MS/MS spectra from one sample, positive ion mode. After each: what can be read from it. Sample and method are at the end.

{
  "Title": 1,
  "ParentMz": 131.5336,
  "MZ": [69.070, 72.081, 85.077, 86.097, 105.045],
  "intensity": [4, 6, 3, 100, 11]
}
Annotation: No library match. No confident formula. Observed at 645 s.

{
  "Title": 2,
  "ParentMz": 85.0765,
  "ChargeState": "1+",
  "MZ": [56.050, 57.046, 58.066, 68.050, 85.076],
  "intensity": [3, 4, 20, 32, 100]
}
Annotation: C4H9N2+; most likely C4H8N2 as [M+H]+. No structure assigned. Confidence 0.71. Observed at 646 s.
Annotated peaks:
85.076 = C4H9N2+ precursor
68.050 = C4H6N+ loss of NH3
58.066 = C3H8N+ loss of HCN
57.046 = C2H5N2+ loss of C2H4
56.050 = C3H6N+ loss of CH3N
Candidates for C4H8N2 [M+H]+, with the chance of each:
4-aminobutanenitrile, N#CCCCN (0.11)
2-methylpropane-1,3-diimine, CC(C=N)C=N (0.04)
something else (0.85)

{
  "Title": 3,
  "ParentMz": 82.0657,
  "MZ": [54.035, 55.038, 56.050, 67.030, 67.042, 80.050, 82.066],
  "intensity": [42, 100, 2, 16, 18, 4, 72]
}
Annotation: C5H8N+; most likely C5H7N as [M+H]+. No structure assigned. Observed at 647 s.

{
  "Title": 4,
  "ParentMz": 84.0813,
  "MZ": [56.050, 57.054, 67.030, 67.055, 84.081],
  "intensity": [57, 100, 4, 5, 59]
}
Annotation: C5H10N+; most likely C5H9N as [M+H]+. No structure assigned. Observed at 647 s.

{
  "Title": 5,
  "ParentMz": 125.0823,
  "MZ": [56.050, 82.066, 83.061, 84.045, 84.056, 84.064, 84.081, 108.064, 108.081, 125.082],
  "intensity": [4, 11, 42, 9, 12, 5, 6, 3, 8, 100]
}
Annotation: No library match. Formula candidates: C5H9N4+, score 0.42. By mass alone: 108.081 C7H10N+, 84.081 C5H10N+, 84.045 C4H6NO+, 83.061 C4H7N2+, 82.066 C5H8N+, 56.050 C3H6N+. Possible markers: 84.045 (glutamate or glutamine fragment). Observed at 648 s.

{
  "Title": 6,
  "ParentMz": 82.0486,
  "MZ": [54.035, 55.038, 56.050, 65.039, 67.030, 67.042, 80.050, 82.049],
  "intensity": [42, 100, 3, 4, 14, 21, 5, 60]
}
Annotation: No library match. No confident formula. Mass differences fit HCN to 55.038. Observed at 649 s.

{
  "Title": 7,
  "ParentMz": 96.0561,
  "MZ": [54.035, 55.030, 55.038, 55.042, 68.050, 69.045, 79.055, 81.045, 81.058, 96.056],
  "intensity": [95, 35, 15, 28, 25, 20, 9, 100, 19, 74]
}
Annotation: Best ion formula, uncertain: C4H6N3+. Confidence 0.70. Observed at 649 s.
Annotated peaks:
96.056 = C4H6N3+ precursor
69.045 = C3H5N2+ loss of HCN
55.030 = C2H3N2+ loss of C2H3N
54.035 = C3H4N+ loss of CH2N2
Candidates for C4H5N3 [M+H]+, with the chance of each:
2-aminopyrimidine, Nc1ncccn1 (0.14)
something else (0.86)

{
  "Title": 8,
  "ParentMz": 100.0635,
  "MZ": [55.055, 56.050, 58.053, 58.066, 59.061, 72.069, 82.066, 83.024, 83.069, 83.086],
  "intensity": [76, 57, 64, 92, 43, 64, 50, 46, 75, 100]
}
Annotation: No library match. No confident formula. Mass differences fit CO to 72.069, C2H2O to 58.053. By mass alone: 59.061 C2H7N2+, 58.066 C3H8N+, 56.050 C3H6N+, 55.055 C4H7+. Observed at 650 s.

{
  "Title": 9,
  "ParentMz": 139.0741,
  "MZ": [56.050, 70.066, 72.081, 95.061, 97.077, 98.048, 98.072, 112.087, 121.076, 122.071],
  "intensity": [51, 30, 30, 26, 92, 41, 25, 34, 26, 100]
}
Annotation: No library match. No confident formula. By mass alone: 97.077 C5H9N2+, 95.061 C5H7N2+, 70.066 C4H8N+. Possible markers: 70.066 (proline immonium). Observed at 650 s.

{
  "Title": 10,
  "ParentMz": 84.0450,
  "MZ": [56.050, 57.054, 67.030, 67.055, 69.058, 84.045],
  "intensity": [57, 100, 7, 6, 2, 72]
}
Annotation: Best ion formula, uncertain: C4H6NO+. The call may need more than this one scan. Observed at 650 s.

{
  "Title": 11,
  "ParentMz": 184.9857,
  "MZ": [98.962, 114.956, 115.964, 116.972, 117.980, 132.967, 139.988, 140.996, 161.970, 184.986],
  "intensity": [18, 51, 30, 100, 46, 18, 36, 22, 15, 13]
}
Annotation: Likely inorganic or metal-containing ion. Confidence 0.80. Observed at 651 s.

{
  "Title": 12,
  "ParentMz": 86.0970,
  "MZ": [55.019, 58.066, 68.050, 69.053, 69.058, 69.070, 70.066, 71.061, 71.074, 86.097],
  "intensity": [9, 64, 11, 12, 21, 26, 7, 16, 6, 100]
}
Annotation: C5H12N+; most likely C5H11N as [M+H]+. No structure assigned. Confidence 0.78. Observed at 652 s.
Annotated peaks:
86.097 = C5H12N+ precursor
70.066 = C4H8N+ loss of CH4
69.070 = C5H9+ loss of NH3
58.066 = C3H8N+ loss of C2H4
Candidates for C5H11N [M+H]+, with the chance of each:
pentan-3-imine, CCC(=N)CC (0.06)
pentan-2-imine, CCCC(C)=N (0.04)
something else (0.90)

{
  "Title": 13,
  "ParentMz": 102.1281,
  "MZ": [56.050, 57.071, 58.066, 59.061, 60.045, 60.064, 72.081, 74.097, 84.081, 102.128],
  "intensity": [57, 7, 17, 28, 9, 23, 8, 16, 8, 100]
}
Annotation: The ion is C6H16N+. Observed at 652 s.

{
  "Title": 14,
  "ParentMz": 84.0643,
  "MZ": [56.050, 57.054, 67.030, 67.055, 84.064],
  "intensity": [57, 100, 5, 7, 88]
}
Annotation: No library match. No confident formula. Mass differences fit HCN to 57.054. Observed at 653 s.

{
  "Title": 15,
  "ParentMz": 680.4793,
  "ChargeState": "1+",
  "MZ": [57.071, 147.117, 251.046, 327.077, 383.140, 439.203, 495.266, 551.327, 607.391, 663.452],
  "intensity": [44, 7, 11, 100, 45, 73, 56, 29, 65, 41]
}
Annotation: [M+NH4]+ of C42H63O4P, probably Tris(2,4-di-tert-butylphenyl)phosphate, CC(C)(C)c1ccc(OP(=O)(Oc2ccc(C(C)(C)C)cc2C(C)(C)C)Oc2ccc(C(C)(C)C)cc2C(C)(C)C)c(C(C)(C)C)c1. Class: Organic phosphoric acids and derivatives. Confidence 0.71. Observed at 653 s.
Annotated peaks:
663.452 = C42H64O4P+ loss of NH3
607.391 = C38H56O4P+ loss of C4H11N
551.327 = C34H48O4P+
495.266 = C30H40O4P+
439.203 = C26H32O4P+
383.140 = C22H24O4P+
327.077 = C18H16O4P+
251.046 = C12H12O4P+
147.117 = C11H15+
57.071 = C4H9+ from *C(C)(C)C
Candidates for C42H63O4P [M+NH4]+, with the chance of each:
Tris(2,4-di-tert-butylphenyl)phosphate, CC(C)(C)c1ccc(OP(=O)(Oc2ccc(C(C)(C)C)cc2C(C)(C)C)Oc2ccc(C(C)(C)C)cc2C(C)(C)C)c(C(C)(C)C)c1 (0.71)
something else (0.29)

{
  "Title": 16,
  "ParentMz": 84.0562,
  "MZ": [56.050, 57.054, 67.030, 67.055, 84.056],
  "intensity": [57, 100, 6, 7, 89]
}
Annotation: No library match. No confident formula. By mass alone: 67.055 C5H7+, 67.030 C3H3N2+, 56.050 C3H6N+. Observed at 654 s.

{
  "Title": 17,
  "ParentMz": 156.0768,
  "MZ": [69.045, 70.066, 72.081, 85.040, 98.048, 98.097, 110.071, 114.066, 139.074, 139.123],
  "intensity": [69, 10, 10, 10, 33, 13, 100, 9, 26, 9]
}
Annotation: [M+H]+ of C6H9N3O2, probably histidine, NC(Cc1c[nH]cn1)C(=O)O. Confidence 0.76. Observed at 655 s.
Annotated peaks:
139.074 = C6H9N3O+•
114.066 = C4H8N3O+ loss of C2H2O
110.071 = C5H8N3+ histidine immonium
85.040 = C3H5N2O+ loss of C3H5NO
72.081 = C4H10N+ loss of C2N2O2
70.066 = C4H8N+ loss of C2H2N2O2
69.045 = C3H5N2+ loss of C3H5NO2
Candidates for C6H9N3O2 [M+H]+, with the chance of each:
histidine, NC(Cc1c[nH]cn1)C(=O)O (0.76)
something else (0.24)

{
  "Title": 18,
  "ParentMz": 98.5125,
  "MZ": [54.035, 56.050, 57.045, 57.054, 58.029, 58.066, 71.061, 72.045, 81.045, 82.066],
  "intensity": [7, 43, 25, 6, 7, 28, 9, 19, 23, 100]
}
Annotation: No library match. No confident formula. Observed at 655 s.

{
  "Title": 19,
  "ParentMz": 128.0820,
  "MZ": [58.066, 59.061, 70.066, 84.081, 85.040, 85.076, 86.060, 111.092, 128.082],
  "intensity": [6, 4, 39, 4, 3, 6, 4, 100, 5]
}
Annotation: Best ion formula, uncertain: C5H10N3O+. Much of the strong signal is not assigned to this ion. Observed at 655 s.

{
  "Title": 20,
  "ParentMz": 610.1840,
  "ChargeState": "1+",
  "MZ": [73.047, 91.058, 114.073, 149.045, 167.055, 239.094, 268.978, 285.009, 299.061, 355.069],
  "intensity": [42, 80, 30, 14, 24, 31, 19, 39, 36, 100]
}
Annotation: Likely siloxane background ion. Confidence 0.95. Observed at 655 s.

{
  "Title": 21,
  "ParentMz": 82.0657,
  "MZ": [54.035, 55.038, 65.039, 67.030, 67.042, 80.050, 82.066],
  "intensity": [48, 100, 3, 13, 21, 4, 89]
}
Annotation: Best ion formula, uncertain: C5H8N+. Possibly formed in the source. Observed at 658 s.

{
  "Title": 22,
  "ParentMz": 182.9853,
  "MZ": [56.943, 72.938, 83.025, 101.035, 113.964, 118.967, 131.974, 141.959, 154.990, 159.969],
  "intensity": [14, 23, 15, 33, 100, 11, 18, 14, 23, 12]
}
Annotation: Probably not a sample metabolite as such: iron adduct ion, FeC5H7N2O2+. Confidence 0.89. Observed at 658 s.

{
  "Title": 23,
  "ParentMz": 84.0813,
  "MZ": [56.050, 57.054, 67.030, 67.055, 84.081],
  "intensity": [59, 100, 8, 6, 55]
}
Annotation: C5H10N+; most likely C5H9N as [M+H]+. No structure assigned. Observed at 659 s.

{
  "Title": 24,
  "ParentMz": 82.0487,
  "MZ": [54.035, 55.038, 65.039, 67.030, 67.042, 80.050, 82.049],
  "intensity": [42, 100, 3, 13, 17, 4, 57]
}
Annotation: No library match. No confident formula. Mass differences fit HCN to 55.038. Observed at 660 s.

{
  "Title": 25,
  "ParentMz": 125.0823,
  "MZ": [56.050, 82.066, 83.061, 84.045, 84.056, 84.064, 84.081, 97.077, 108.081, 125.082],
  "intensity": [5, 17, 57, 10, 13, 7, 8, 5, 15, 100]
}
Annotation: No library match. Formula candidates: C5H9N4+, score 0.44. By mass alone: 108.081 C7H10N+, 97.077 C5H9N2+, 84.081 C5H10N+, 84.045 C4H6NO+, 83.061 C4H7N2+, 82.066 C5H8N+, 56.050 C3H6N+. Possible markers: 84.045 (glutamate or glutamine fragment). Observed at 660 s.

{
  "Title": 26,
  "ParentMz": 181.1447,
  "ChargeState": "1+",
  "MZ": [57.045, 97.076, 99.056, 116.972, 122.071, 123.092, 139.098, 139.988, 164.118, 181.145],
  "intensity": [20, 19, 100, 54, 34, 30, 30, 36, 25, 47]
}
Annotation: Best ion formula, uncertain: C9H17N4+. Confidence 0.68. Observed at 661 s.
Annotated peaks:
181.145 = C9H17N4+ precursor
164.118 = C9H14N3+ loss of NH3
139.098 = C6H11N4+ loss of C3H6
123.092 = C7H11N2+ loss of C2H6N2
122.071 = C6H8N3+ loss of C3H9N
97.076 = C5H9N2+ loss of C4H8N2
57.045 = C2H5N2+

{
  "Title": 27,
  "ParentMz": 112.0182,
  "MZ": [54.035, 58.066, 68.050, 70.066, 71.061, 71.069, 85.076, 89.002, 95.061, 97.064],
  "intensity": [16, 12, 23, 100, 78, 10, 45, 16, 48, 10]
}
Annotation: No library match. No confident formula. Observed at 661 s.

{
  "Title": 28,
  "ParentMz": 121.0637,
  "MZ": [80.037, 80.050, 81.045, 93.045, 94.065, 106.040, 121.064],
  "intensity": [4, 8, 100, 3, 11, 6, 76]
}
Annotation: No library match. No confident formula. By mass alone: 81.045 C4H5N2+, 80.050 C5H6N+. Observed at 663 s.

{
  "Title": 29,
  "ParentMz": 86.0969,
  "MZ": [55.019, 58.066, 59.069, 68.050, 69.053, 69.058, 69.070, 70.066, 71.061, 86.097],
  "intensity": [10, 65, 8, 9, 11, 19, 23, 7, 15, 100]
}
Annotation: C5H12N+; most likely C5H11N as [M+H]+. No structure assigned. Confidence 0.77. Observed at 664 s.
Annotated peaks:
86.097 = C5H12N+ precursor
70.066 = C4H8N+ loss of CH4
69.070 = C5H9+ loss of NH3
58.066 = C3H8N+ loss of C2H4

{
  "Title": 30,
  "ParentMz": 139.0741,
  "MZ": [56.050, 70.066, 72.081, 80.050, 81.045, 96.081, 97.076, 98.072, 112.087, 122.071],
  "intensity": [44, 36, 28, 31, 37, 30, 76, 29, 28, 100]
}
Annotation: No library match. No confident formula. By mass alone: 97.076 C5H9N2+, 81.045 C4H5N2+, 80.050 C5H6N+, 72.081 C4H10N+, 70.066 C4H8N+. Possible markers: 70.066 (proline immonium). Observed at 664 s.

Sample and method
Mass spectrometer: Q Exactive Plus
Preparation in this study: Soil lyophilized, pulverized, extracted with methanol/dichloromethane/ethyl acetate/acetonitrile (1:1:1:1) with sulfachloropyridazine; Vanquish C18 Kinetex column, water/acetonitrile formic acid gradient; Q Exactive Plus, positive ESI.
This injection: setting: city: Wellston; state: OK; method: C18 reverse phase, positive mode, Q Exactive Plus; extract: methanol/dichloromethane/ethyl acetate/acetonitrile 1:1:1:1; material: backyard soil
Study: Universtiy of Oklahoma USA soils 2019
